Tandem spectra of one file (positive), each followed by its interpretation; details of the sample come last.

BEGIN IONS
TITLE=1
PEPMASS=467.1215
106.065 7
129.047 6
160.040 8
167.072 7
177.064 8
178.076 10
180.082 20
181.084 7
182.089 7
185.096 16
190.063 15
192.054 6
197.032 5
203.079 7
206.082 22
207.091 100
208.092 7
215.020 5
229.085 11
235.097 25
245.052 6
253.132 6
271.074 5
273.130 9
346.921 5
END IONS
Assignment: Ion formula probably C22H20ClN6O4+. Retention 4.1 min.
Structure candidates for C22H19ClN6O4 [M+H]+, most likely first: O=Cc1c(Cl)nc(C(O)CCC(=O)O)n1Cc1ccc(-c2ccccc2-c2nn[nH]n2)cc1 (in silico) (17%); not listed (83%)
Fragment ions: 106.065 = C7H8N+; 129.047 = C7H10Cl+; 178.076 = C14H10+•; 206.082 = C14H10N2+•; 215.020 = C8H8ClN2O3+; 235.097 = C14H11N4+; 245.052 = C7H10ClN6O2+; 253.132 = C16H17N2O+

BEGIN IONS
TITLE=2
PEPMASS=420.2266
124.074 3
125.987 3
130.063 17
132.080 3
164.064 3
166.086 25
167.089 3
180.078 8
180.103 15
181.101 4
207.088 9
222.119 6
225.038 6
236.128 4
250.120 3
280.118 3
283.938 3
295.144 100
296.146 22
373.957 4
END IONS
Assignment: Ion formula probably C25H30N3O3+. Retention 5.0 min.
Fragment ions: 166.086 = C9H12NO2+; 295.144 = C18H19N2O2+

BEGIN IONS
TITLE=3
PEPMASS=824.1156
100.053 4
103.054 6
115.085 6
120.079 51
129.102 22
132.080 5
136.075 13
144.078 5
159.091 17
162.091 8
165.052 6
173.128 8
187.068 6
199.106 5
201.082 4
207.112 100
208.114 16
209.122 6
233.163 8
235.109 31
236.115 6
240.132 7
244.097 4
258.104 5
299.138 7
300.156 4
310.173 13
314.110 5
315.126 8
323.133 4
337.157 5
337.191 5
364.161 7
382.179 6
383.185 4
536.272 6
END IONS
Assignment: Low-mass fragments fit 159.091 C10H11N2+, 136.075 C8H10NO+, 132.080 C9H10N+, 129.102 C6H13N2O+, 115.085 C5H11N2O+, 103.054 C8H7+. Often a marker: 159.091 (tryptophan immonium); isomers are possible. Formula: undetermined. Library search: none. Retention 5.1 min.

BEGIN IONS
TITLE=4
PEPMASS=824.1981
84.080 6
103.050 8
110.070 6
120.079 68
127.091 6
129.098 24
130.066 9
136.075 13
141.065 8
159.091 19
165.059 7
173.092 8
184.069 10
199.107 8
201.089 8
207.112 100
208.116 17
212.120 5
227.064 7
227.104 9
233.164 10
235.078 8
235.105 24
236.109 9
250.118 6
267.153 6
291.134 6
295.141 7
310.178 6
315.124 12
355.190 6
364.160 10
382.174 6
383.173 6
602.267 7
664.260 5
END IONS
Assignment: Low-mass fragments fit 159.091 C10H11N2+, 141.065 C6H9N2O2+, 136.075 C8H10NO+, 120.079 C8H10N+, 110.070 C5H8N3+, 84.080 C5H10N+. Often a marker: 159.091 (tryptophan immonium), 120.079 (phenylalanine immonium); isomers are possible. Formula: undetermined. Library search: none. Retention 5.4 min.

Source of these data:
Organism or sample type: Homo sapiens
MS platform: maXis
Material: plasma
Dataset: S aureus infection biomarkers
Tags: GNPS, Metabolomics, plasma, human
